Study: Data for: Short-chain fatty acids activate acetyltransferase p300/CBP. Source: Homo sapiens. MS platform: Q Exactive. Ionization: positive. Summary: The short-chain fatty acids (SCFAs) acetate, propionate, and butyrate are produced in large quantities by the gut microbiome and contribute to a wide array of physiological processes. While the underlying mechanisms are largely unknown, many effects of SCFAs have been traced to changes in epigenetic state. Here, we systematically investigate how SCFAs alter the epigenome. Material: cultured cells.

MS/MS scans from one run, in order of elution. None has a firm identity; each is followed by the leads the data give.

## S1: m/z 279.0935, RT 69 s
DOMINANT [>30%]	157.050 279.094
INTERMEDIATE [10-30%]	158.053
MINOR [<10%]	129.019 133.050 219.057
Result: Best ion formula, uncertain: C18H16OP+.

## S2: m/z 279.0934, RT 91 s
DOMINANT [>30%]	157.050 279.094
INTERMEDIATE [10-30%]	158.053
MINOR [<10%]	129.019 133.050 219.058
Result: Best ion formula, uncertain: C18H16OP+.

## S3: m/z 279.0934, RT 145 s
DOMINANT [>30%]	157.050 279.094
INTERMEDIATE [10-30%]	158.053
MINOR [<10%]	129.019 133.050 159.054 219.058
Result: Best ion formula, uncertain: C18H16OP+. Much of the strong signal is not assigned to this ion.

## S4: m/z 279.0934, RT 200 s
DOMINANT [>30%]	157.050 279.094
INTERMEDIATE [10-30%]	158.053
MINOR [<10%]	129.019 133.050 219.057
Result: Best ion formula, uncertain: C18H16OP+.

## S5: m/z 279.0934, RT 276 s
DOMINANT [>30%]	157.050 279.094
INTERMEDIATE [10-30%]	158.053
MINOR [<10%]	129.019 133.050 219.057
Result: Best ion formula, uncertain: C18H16OP+. Much of the strong signal is not assigned to this ion.

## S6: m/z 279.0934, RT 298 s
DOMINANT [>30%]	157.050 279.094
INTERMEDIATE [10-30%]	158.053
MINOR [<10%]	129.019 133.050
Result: Best ion formula, uncertain: C18H16OP+. Much of the strong signal is not assigned to this ion.

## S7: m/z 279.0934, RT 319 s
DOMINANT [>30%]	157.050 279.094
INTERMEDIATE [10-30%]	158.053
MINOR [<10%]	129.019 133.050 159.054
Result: Best ion formula, uncertain: C18H16OP+. Much of the strong signal is not assigned to this ion.

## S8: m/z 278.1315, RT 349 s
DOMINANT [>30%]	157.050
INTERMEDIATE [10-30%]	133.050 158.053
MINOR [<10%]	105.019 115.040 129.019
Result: Likely Triethyl citrate, CCOC(=O)CC(O)(CC(=O)OCC)C(=O)OCC (C12H20O7, [M+H]+). The selected precursor is its M+1 isotope peak. (p = 0.71)

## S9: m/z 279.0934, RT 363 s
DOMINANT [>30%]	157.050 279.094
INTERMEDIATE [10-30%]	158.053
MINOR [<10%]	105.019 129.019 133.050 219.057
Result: Best ion formula, uncertain: C18H16OP+. Much of the strong signal is not assigned to this ion.

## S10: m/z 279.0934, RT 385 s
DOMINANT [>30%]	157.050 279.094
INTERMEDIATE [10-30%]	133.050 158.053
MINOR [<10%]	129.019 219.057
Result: Best ion formula, uncertain: C18H16OP+. Much of the strong signal is not assigned to this ion.

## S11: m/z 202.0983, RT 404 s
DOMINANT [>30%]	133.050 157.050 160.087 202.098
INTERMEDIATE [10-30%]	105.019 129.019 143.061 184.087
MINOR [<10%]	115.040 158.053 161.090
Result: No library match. No formula scored well. Precursor loses H2O to 184.087, C2H2O to 160.087. Fragments with one fitting formula: 160.087 C9H10N3+, 143.061 C9H7N2+.

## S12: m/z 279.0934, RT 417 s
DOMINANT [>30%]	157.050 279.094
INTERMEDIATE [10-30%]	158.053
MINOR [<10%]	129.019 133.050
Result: Best ion formula, uncertain: C18H16OP+. Much of the strong signal is not assigned to this ion.

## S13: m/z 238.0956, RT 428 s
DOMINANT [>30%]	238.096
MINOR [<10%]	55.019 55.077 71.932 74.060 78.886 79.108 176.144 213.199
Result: Ion formula C12H13N3NaO+; adduct and structure open. Another ion of the same compound would help confirm this.

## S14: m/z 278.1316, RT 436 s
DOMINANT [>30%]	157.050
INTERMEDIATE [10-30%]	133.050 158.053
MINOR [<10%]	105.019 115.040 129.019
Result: [M+H]+ of C12H20O7; best candidate, uncertain: Triethyl citrate, CCOC(=O)CC(O)(CC(=O)OCC)C(=O)OCC. The selected precursor is its M+1 isotope peak. (p = 0.69)

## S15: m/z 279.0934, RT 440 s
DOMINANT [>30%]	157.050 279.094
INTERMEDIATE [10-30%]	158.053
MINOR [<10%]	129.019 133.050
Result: Best ion formula, uncertain: C18H16OP+. Much of the strong signal is not assigned to this ion.

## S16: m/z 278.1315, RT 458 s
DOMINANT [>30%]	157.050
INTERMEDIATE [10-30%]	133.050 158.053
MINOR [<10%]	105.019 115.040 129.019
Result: [M+H]+ of C12H20O7; best candidate, uncertain: Triethyl citrate, CCOC(=O)CC(O)(CC(=O)OCC)C(=O)OCC. The selected precursor is its M+1 isotope peak. (p = 0.69)

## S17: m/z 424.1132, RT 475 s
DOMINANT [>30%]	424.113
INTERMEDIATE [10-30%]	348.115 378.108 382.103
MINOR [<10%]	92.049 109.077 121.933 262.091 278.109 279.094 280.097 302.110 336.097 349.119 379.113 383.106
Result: Ion C23H23NO3PS+, likely [M+H]+ of C23H22NO3PS; structure open. (p = 0.80).
Chance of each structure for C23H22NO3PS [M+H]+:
CC(=O)SCC(N=P(c1ccccc1)(c1ccccc1)c1ccccc1)C(=O)O (in silico): 22%
none of these: 78%
Assigned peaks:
92.049: C6H6N+
424.113: precursor

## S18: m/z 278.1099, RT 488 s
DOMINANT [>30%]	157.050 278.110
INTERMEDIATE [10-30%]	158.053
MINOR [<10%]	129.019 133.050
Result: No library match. No formula scored well.

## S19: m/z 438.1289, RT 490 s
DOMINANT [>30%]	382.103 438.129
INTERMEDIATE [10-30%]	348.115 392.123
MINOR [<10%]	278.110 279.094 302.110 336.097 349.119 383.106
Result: Ion C24H25NO3PS+, likely [M+H]+ of C24H24NO3PS; structure open.

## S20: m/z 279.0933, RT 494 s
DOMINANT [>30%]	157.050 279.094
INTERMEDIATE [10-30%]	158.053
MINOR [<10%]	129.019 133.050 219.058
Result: Best ion formula, uncertain: C18H16OP+. Much of the strong signal is not assigned to this ion.

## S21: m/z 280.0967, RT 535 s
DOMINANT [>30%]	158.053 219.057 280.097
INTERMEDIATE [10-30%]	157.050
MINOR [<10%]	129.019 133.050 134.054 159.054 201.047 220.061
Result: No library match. No formula scored well.

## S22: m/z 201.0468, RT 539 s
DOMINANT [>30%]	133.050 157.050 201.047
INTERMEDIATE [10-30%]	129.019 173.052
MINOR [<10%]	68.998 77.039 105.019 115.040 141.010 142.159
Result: Best ion formula, uncertain: C12H10OP+. A better scan would help confirm this.

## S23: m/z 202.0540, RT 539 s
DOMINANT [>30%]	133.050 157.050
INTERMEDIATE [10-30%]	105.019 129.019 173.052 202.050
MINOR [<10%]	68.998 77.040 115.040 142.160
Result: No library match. No formula scored well. Fragments with one fitting formula: 115.040 C5H7O3+.

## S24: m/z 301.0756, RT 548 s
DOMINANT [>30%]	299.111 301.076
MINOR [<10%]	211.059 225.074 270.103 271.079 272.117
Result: Best ion formula, uncertain: C18H15NaOP+. Another ion of the same compound would help confirm this. Much of the strong signal is not assigned to this ion.

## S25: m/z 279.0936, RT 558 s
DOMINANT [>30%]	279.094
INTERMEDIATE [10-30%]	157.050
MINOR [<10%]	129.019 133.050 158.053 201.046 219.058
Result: Best ion formula, uncertain: C18H16OP+.
